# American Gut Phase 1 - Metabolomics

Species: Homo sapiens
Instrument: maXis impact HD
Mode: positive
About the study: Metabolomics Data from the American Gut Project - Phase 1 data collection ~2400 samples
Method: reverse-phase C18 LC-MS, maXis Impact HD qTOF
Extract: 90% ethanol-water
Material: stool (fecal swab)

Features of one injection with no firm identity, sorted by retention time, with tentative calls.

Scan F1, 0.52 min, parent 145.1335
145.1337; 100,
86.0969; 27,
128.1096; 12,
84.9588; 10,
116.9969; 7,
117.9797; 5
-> Likely formula C7H16N2O ([M+H]+, ion C7H17N2O+).

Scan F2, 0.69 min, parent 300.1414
282.1320; 100 C12H21NNaO5+ loss of H2O,
121.0644; 49 C8H9O+,
300.1430; 40 C12H23NNaO6+ precursor,
283.1317; 13,
264.1237; 11,
121.0863; 11 C5H13O3+,
126.0862; 11,
257.2193; 7,
239.1406; 6,
119.0881; 6,
145.0469; 6 C4H10NaO4+,
170.0609; 6,
280.8983; 6,
128.0712; 6 C6H10NO2+,
262.8895; 6,
139.1516; 5,
285.1767; 5,
298.2137; 5,
149.1335; 5,
283.1730; 5,
124.1203; 5,
255.0509; 5
-> Likely formula C12H23NO6 ([M+Na]+, ion C12H23NNaO6+). Another ion of the same compound would help confirm this. Estimated probability 0.86.

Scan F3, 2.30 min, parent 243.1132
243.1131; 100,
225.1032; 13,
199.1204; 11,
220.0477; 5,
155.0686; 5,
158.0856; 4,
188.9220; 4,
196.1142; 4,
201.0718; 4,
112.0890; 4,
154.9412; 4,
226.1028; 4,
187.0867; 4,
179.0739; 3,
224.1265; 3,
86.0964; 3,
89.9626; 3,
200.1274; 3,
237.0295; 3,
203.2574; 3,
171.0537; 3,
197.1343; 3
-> Likely formula C14H14N2O2 ([M+H]+, ion C14H15N2O2+).

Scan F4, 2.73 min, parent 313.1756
128.0708; 100 C6H10NO2+,
186.1132; 64 C9H16NO3+,
313.1751; 28 C15H25N2O5+ precursor,
140.1057; 25,
124.1113; 12 C8H14N+,
215.1400; 12,
265.1090; 9,
187.1225; 8 C12H15N2+,
125.1092; 7,
127.1256; 7,
136.0419; 6,
240.2881; 6,
95.0648; 6,
169.1399; 6,
251.1251; 5,
269.1775; 5,
299.1100; 5,
211.0753; 5,
156.1167; 5,
111.1225; 4,
112.1055; 4,
301.2045; 4
-> Ion formula probably C15H25N2O5+. Estimated probability 0.55.

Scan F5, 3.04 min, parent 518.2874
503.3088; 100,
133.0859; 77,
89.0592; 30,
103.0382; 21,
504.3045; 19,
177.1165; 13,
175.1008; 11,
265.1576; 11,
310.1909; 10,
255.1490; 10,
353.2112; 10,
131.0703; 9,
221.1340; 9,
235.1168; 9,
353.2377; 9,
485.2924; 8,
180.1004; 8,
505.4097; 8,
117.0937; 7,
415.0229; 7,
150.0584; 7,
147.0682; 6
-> Low-mass fragments fit 133.0859 C6H13O3+, 131.0703 C6H11O3+, 89.0592 C4H9O2+. Commonly read as 133.0859 (polyethylene glycol unit), 89.0592 (polyethylene glycol unit), though other structures fit.

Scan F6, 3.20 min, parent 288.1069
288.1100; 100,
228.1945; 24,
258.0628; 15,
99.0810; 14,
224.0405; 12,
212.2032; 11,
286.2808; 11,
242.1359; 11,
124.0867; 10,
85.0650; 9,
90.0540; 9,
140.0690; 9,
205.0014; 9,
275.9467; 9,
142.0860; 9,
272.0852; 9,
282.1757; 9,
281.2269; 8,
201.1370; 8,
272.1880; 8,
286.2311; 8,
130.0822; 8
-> Low-mass fragments fit 142.0860 C7H12NO2+, 124.0867 C6H10N3+, 99.0810 C6H11O+, 85.0650 C5H9O+.

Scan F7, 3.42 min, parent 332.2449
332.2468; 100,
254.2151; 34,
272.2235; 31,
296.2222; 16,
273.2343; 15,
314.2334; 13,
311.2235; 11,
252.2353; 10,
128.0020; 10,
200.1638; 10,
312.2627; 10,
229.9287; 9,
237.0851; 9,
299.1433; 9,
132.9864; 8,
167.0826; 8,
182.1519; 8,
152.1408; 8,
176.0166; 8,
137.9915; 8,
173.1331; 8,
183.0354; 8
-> Neutral losses: H2O to 314.2334, 2 H2O to 296.2222, C2H4O2 to 272.2235.

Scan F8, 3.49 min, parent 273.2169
273.2170; 100 C14H29N2O3+ precursor,
129.1026; 22 C6H13N2O+,
84.0803; 14 C5H10N+,
130.0858; 13 C6H12NO2+,
147.1156; 7,
256.1860; 5,
127.1081; 4,
86.0968; 4 C5H12N+,
255.2050; 3,
130.1081; 3,
253.1436; 3,
207.1524; 2,
271.2872; 2,
201.0271; 2,
257.1549; 2,
87.1000; 2,
240.9260; 2,
210.1081; 2,
148.1167; 2,
151.1075; 2 C5H15N2O3+,
249.0852; 2,
157.1044; 2
-> Likely formula C14H28N2O3 ([M+H]+, ion C14H29N2O3+). Class: Carboxylic acids and derivatives. Estimated probability 0.88.
Structure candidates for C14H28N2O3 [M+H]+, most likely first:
  N(6)-(Octanoyl)lysine, CCCCCCCC(=O)NCCCCC(N)C(=O)O, p=20%
  Lys-C8:0, CCCCCCCC(=O)NC(CCCCN)C(=O)O, p=9%
  none of these, p=71%

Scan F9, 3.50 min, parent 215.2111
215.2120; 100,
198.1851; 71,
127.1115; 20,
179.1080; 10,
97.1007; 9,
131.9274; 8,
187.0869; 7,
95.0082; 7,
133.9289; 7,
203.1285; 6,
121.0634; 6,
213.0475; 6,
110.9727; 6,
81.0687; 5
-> Neutral losses: NH3 to 198.1851. Ranked ion formulas (unconfirmed): C12H27N2O+ (score 0.55, explains 38%). If right, neutral C12H26N2O, [M+H]+. If C12H27N2O+: main product ions: 198.1851 C12H24NO+, 127.1115 C8H15O+, 97.1007 C7H13+.

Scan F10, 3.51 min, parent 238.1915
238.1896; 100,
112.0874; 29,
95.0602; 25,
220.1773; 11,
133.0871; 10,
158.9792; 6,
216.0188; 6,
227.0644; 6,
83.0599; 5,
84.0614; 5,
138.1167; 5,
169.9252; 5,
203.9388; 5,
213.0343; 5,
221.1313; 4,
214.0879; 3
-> Low-mass fragments fit 95.0602 C5H7N2+, 83.0599 C4H7N2+.

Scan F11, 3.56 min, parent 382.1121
224.0638; 100,
382.1136; 22 C16H15F3N5O3+ precursor,
225.0662; 10,
127.0349; 9 C7H5F2+,
159.0566; 6,
269.0844; 5,
295.0667; 4,
164.0430; 3,
155.0289; 3,
364.1076; 3,
82.0400; 3,
232.0585; 3,
249.0833; 2,
252.0645; 2,
338.1269; 2,
204.0605; 2,
195.0414; 2,
238.1448; 2,
296.9763; 2,
229.0763; 2,
361.6719; 1,
322.2317; 1
-> Likely formula C16H14F3N5O3 ([M+H]+, ion C16H15F3N5O3+). Estimated probability 0.86.

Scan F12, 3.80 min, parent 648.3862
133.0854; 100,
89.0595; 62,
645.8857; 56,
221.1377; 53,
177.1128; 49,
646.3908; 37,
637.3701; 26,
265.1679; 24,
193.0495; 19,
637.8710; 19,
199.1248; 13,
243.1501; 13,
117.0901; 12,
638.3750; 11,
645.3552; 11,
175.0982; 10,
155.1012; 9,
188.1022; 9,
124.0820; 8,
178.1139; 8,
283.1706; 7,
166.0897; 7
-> Low-mass fragments fit 89.0595 C4H9O2+. Commonly read as 89.0595 (polyethylene glycol unit), though other structures fit.

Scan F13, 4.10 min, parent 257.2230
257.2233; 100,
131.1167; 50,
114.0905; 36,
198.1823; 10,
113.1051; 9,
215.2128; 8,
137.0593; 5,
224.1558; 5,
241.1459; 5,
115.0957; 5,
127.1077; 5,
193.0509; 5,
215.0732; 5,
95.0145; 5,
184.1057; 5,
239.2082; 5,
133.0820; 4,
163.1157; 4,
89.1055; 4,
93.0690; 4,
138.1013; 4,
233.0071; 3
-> Likely formula C14H28N2O2 ([M+H]+, ion C14H29N2O2+).

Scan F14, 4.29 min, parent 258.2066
240.1958; 100 C14H26NO2+ loss of H2O,
258.2052; 24 C14H28NO3+ precursor,
152.1068; 17,
170.1161; 16,
88.1110; 12,
241.1995; 9,
212.1994; 5,
213.2066; 5,
107.0849; 4 C8H11+,
156.1399; 4,
86.0963; 3,
153.1126; 2,
165.1480; 2,
124.1131; 2,
125.0944; 2,
214.0980; 2,
195.1946; 2,
241.0259; 2,
213.0142; 2,
249.1836; 2,
217.0244; 2,
105.0448; 1
-> Ion formula probably C14H28NO3+. The call may need more than this one scan. Estimated probability 0.64.

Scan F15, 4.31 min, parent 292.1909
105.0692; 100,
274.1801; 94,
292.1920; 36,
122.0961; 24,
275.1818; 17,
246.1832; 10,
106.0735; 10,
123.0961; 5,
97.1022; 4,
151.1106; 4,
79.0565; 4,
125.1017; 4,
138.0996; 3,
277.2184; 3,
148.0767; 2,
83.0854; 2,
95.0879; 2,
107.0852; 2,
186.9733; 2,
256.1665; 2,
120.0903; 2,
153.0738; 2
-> Neutral losses: H2O to 274.1801. Ranked ion formulas (unconfirmed): C17H26NO3+ (score 0.97, explains 47%). If right, neutral C17H25NO3, [M+H]+. If C17H26NO3+: fragments: 274.1801 C17H24NO2+, 122.0961 C8H12N+, 105.0692 C8H9+.

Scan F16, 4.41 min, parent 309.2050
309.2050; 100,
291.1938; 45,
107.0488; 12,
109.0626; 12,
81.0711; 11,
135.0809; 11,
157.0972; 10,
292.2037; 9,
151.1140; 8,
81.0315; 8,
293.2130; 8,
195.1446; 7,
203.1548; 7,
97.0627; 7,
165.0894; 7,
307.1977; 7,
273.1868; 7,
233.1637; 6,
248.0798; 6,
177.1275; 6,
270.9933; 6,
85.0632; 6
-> Ion formula probably C18H29O4+. This scan alone may not settle the call.

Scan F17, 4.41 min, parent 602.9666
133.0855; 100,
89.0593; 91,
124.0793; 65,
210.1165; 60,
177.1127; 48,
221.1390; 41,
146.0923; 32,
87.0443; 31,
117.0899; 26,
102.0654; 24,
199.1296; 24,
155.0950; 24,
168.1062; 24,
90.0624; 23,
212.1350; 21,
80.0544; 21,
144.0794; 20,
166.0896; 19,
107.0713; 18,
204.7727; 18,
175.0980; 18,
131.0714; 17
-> Low-mass fragments fit 146.0923 C5H12N3O2+, 89.0593 C4H9O2+, 87.0443 C4H7O2+. Commonly read as 89.0593 (polyethylene glycol unit), though other structures fit.

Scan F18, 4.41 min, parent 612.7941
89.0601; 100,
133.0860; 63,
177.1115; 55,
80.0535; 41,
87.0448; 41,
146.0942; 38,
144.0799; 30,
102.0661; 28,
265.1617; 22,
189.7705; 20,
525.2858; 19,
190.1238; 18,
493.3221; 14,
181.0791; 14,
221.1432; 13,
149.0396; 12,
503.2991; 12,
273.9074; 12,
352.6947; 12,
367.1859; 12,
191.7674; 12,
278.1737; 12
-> Low-mass fragments fit 133.0860 C6H13O3+, 102.0661 C3H8N3O+, 89.0601 C4H9O2+. Commonly read as 133.0860 (polyethylene glycol unit), 89.0601 (polyethylene glycol unit), though other structures fit.

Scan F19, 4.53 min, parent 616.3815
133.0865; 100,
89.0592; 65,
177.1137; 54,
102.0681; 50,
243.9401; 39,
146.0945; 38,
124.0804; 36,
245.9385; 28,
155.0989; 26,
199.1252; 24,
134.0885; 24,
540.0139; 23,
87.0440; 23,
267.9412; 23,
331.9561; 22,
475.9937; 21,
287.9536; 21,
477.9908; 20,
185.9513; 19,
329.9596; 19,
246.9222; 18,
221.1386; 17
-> Low-mass fragments fit 89.0592 C4H9O2+, 87.0440 C4H7O2+. Commonly read as 89.0592 (polyethylene glycol unit), though other structures fit.

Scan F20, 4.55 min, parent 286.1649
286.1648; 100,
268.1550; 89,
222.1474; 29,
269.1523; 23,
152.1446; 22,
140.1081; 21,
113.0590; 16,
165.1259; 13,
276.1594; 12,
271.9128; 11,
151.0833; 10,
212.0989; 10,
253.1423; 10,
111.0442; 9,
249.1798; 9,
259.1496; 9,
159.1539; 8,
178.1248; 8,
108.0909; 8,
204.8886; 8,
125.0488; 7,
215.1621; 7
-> Ion formula probably C14H24NO5+.

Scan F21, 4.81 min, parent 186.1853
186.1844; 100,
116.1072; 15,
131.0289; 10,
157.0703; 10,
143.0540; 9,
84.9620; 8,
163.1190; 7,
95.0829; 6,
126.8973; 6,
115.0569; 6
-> Likely formula C11H23NO ([M+H]+, ion C11H24NO+).

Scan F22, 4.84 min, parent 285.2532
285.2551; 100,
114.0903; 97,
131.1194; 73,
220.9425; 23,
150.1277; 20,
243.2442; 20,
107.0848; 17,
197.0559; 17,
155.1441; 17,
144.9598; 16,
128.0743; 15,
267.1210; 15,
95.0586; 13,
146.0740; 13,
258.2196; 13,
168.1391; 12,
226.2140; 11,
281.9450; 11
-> Ion formula probably C16H33N2O2+.
